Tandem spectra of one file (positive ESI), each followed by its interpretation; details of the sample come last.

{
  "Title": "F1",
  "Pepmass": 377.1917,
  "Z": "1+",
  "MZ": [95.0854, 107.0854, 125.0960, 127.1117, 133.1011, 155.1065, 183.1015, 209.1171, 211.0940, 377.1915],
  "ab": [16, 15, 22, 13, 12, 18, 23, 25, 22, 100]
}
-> Tentative composition C19H30NaO6+. Another ion of the same compound would help confirm this. Confidence 0.83. It comes off at 254 s.

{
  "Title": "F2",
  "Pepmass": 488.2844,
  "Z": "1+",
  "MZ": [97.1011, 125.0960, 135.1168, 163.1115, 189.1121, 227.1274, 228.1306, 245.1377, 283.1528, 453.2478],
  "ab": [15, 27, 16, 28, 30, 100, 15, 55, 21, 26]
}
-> Candidate ion formulas, none certain: C24H42NO9+, score 0.42. Losses from the precursor: H2O + NH3 to 453.2478. Small ions: 135.1168 C10H15+, 97.1011 C7H13+. It comes off at 255 s.

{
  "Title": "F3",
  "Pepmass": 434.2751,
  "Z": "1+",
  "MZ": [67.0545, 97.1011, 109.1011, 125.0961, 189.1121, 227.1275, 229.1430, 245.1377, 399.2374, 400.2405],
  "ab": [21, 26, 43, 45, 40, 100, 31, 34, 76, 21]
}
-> Fragment formulas: 399.2374 C21H35O7+, 227.1275 C12H19O4+, 189.1121 C9H17O4+, 109.1011 C8H13+. Likely formula C21H36O8 ([M+NH4]+, ion C21H40NO8+). Confidence 0.98. It comes off at 256 s.

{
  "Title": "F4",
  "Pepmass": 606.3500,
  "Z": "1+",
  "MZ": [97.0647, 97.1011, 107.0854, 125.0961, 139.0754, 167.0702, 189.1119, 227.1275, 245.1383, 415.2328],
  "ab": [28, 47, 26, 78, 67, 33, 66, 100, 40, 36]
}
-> Fragments: 227.1275 C12H19O4+, 189.1119 C9H17O4+, 139.0754 C8H11O2+. Tentative composition C29H52NO12+. It comes off at 256 s.

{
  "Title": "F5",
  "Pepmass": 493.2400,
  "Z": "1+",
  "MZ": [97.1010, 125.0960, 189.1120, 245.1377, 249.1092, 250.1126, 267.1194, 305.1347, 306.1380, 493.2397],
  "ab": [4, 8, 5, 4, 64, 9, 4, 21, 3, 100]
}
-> Peaks explained: 305.1347 C15H22NaO5+, 249.1092 C12H18NaO4+. Likely formula C24H38O9 ([M+Na]+, ion C24H38NaO9+). Confidence 0.85. It comes off at 257 s.

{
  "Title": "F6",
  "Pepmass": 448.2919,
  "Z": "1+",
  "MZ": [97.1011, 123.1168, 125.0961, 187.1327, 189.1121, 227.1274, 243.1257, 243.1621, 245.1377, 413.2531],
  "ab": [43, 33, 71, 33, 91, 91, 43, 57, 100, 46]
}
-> Composition C22H42NO8+; not identified further. This scan alone may not settle the call. Confidence 0.92. It comes off at 257 s.

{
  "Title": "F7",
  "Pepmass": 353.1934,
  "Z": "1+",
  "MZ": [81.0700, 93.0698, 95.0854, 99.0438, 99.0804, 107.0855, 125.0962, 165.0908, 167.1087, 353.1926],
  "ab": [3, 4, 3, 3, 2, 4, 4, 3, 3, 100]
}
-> Likely formula C19H28O6 ([M+H]+, ion C19H29O6+). This scan alone may not settle the call. Confidence 0.71. It comes off at 257 s.

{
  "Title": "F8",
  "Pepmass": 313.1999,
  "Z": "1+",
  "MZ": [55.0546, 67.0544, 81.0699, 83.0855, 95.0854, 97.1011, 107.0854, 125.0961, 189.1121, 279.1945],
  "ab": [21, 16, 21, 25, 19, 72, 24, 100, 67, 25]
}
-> Peaks explained: 189.1121 C9H17O4+, 107.0854 C8H11+, 97.1011 C7H13+, 83.0855 C6H11+, 81.0699 C6H9+, 55.0546 C4H7+. Tentative composition C17H29O5+. Confidence 0.88. It comes off at 258 s.

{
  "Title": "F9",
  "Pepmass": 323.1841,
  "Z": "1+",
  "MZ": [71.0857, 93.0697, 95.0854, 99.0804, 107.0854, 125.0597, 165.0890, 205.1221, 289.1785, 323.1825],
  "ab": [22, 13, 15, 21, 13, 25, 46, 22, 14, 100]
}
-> Small ions: 107.0854 C8H11+, 95.0854 C7H11+, 93.0697 C7H9+, 71.0857 C5H11+. It comes off at 258 s.

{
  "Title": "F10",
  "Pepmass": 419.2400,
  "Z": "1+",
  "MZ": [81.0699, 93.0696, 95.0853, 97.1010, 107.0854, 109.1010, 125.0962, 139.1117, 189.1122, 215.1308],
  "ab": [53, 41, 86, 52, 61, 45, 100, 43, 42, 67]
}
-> Small ions: 109.1010 C8H13+, 107.0854 C8H11+, 97.1010 C7H13+, 95.0853 C7H11+, 81.0699 C6H9+. It comes off at 258 s.

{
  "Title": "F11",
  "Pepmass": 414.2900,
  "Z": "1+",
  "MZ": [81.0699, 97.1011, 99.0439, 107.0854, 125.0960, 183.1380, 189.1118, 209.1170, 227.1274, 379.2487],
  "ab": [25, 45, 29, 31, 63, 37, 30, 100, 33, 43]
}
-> Small ions: 107.0854 C8H11+, 97.1011 C7H13+, 81.0699 C6H9+. It comes off at 259 s.

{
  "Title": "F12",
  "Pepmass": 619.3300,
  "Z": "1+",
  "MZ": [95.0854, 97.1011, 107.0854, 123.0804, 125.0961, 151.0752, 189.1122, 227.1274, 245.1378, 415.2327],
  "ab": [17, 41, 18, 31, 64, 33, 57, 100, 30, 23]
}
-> Likely formula C30H50O13 ([M+H]+, ion C30H51O13+). This scan alone may not settle the call. Confidence 0.79. It comes off at 259 s.

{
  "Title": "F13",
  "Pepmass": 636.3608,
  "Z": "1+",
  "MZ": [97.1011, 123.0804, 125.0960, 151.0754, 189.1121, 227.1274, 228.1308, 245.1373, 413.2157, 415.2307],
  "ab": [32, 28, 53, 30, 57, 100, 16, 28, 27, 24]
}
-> Fragments: 227.1274 C12H19O4+, 189.1121 C9H17O4+, 151.0754 C9H11O2+, 97.1011 C7H13+. Tentative composition C30H54NO13+. It comes off at 259 s.

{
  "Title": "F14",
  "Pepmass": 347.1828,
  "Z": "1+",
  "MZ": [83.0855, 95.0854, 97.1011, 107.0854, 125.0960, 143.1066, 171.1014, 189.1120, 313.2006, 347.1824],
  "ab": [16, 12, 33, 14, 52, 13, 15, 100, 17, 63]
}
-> Tentative composition C18H28NaO5+. Another ion of the same compound would help confirm this. Confidence 0.88. It comes off at 259 s.

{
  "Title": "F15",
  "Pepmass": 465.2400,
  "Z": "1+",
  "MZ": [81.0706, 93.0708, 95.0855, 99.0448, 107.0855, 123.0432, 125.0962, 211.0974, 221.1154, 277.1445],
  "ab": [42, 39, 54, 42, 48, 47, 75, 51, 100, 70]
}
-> Small ions: 107.0855 C8H11+, 99.0448 C5H7O2+, 95.0855 C7H11+, 93.0708 C7H9+, 81.0706 C6H9+. It comes off at 260 s.

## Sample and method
Sample origin: Homo sapiens
Mass spectrometer: Q Exactive
Preparation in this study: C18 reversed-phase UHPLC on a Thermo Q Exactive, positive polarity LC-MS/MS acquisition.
Method: C18 RP-UHPLC, positive mode, Q Exactive
Material: feces
Study: ONR HumanStudy
